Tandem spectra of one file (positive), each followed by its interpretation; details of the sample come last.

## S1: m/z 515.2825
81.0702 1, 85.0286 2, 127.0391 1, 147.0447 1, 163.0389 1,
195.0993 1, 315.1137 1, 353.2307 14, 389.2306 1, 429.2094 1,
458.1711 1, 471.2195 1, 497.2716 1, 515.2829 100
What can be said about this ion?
Ion C24H44NaO10+, likely [M+Na]+ of C24H44O10; structure open. Confidence 0.78. Eluted at 563 s.
Peak formulas, by exact mass: 515.2829 C24H44NaO10+ (precursor) | 497.2716 C24H42NaO9+ (H2O lost) | 471.2195 C21H36NaO10+ (C3H8 lost) | 429.2094 C19H34NaO9+ (C5H10O lost) | 353.2307 C18H34NaO5+ | 195.0993 C9H16NaO3+ | 163.0389 C9H7O3+ | 147.0447 C9H7O2+ | 127.0391 C6H7O3+ | 85.0286 C4H5O2+ | 81.0702 C6H9+

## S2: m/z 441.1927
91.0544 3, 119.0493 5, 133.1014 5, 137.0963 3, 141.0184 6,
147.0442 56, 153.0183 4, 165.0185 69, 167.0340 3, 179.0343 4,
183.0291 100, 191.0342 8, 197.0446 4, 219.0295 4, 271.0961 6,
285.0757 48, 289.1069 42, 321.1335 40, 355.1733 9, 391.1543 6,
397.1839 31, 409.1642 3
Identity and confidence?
Ranked ion formulas (unconfirmed): C25H29O7+ (score 0.23, explains 89%). Small ions: 133.1014 C10H13+. Eluted at 580 s.

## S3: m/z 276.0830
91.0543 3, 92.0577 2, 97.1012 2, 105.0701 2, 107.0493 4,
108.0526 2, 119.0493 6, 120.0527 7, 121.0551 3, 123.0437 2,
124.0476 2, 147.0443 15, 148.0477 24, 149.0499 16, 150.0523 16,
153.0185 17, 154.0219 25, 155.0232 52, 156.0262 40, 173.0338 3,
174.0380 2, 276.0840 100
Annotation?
Small ions: 107.0493 C7H7O+, 91.0543 C7H7+. Eluted at 589 s.

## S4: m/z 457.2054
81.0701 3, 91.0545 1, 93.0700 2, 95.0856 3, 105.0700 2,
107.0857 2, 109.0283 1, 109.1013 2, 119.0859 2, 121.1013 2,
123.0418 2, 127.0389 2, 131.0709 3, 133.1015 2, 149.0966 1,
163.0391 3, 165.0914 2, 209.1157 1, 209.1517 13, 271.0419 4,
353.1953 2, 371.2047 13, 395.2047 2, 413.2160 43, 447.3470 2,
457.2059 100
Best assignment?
Ranked ion formulas (unconfirmed): C20H34NaO10+ (score 0.30, explains 100%). Precursor loses CO2 to 413.2160, C3H2O3 to 371.2047. Small ions: 131.0709 C6H11O3+, 107.0857 C8H11+, 95.0856 C7H11+, 81.0701 C6H9+. Eluted at 605 s.

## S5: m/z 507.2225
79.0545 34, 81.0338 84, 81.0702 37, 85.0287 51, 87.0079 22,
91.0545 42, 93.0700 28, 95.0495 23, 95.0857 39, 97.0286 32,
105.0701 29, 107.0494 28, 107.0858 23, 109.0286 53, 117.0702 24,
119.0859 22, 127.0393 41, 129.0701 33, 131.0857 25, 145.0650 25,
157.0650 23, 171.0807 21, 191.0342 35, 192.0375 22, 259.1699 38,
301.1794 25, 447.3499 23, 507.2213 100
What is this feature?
Ion formula probably C26H35O10+. Confidence 0.80. Eluted at 611 s.
Peak formulas, by exact mass: 507.2213 C26H35O10+ (precursor) | 301.1794 C19H25O3+ | 259.1699 C17H23O2+ | 191.0342 C10H7O4+ | 171.0807 C12H11O+ | 157.0650 C11H9O+ | 145.0650 C10H9O+ | 131.0857 C10H11+ | 129.0701 C10H9+ | 127.0393 C6H7O3+ | 119.0859 C9H11+ | 117.0702 C9H9+ | 109.0286 C6H5O2+ | 107.0858 C8H11+ | 107.0494 C7H7O+ | 105.0701 C8H9+ | 97.0286 C5H5O2+ | 95.0857 C7H11+ | 95.0495 C6H7O+ | 93.0700 C7H9+ | 91.0545 C7H7+ | 87.0079 C3H3O3+ | 85.0287 C4H5O2+ | 81.0702 C6H9+ | 81.0338 C5H5O+ | 79.0545 C6H7+

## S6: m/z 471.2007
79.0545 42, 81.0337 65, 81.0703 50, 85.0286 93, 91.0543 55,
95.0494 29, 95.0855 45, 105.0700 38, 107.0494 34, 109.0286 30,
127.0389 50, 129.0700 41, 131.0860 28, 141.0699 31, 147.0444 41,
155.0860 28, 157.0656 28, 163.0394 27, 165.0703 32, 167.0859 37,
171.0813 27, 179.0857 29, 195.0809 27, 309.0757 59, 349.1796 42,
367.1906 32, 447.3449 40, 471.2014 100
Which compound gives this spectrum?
Ion formula probably C26H31O8+. Confidence 0.66. Eluted at 611 s.
Peak formulas, by exact mass: 471.2014 C26H31O8+ (precursor) | 367.1906 C23H27O4+ | 349.1796 C23H25O3+ | 309.0757 C18H13O5+ | 195.0809 C14H11O+ | 179.0857 C14H11+ | 171.0813 C12H11O+ | 167.0859 C13H11+ | 165.0703 C13H9+ | 163.0394 C9H7O3+ | 157.0656 C11H9O+ | 155.0860 C12H11+ | 147.0444 C9H7O2+ | 141.0699 C11H9+ | 131.0860 C10H11+ | 129.0700 C10H9+ | 127.0389 C6H7O3+ | 109.0286 C6H5O2+ | 107.0494 C7H7O+ | 105.0700 C8H9+ | 95.0855 C7H11+ | 95.0494 C6H7O+ | 91.0543 C7H7+ | 85.0286 C4H5O2+ | 81.0703 C6H9+ | 81.0337 C5H5O+ | 79.0545 C6H7+

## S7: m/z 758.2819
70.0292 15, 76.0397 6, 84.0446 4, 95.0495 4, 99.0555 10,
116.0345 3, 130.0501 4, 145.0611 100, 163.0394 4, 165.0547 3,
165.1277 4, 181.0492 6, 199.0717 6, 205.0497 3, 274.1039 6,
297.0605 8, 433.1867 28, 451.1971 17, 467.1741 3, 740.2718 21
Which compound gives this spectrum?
Ranked ion formulas (unconfirmed): C34H44N7O11S+ (score 0.09, explains 100%). Precursor loses H2O to 740.2718. Small ions: 145.0611 C5H9N2O3+, 99.0555 C4H7N2O+, 76.0397 C2H6NO2+, 70.0292 C3H4NO+. Eluted at 623 s.

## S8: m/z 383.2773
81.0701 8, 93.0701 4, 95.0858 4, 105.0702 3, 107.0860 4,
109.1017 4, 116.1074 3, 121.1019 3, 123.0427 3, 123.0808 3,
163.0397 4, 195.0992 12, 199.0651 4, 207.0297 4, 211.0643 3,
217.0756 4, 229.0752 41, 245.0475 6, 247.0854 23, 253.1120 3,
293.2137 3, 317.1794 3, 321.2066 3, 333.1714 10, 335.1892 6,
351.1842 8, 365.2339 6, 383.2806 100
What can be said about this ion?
Small ions: 123.0808 C8H11O+, 121.1019 C9H13+, 116.1074 C6H14NO+, 109.1017 C8H13+, 107.0860 C8H11+, 105.0702 C8H9+, 95.0858 C7H11+, 93.0701 C7H9+, 81.0701 C6H9+. Eluted at 644 s.

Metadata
Species: Solanum lycopersicum
Acquired on: Q Exactive
Method: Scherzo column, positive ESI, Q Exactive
Extract: methanol-water (1:1)
Material: Locular Tissue
Title: Tomato Endophyte Positive Mode
